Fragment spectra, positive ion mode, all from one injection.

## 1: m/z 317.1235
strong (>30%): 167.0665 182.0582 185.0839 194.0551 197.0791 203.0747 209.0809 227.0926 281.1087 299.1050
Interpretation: Tentative composition C14H21O8+. Some main peaks are unassigned, so the spectrum may be mixed. Elutes at 2.4 min.

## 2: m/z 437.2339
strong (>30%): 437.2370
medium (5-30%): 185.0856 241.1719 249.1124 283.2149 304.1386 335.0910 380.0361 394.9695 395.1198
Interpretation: Ion formula C18H38NaO10+; adduct and structure open. This ion alone may not settle the call. Elutes at 2.4 min.

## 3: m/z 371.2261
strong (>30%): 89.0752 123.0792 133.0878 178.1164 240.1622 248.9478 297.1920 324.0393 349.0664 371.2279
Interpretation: Tentative composition C16H35O9+. This scan alone may not settle the call. Some main peaks are unassigned, so the spectrum may be mixed. Elutes at 2.3 min.

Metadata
Sample origin: Homo sapiens
Mass spectrometer: maXis
Extract: ethanol-water (1:1)
Time: 4 months after first collection (Time2)
Method: maXis Impact, ESI positive
Material: phone surface swab
Dataset: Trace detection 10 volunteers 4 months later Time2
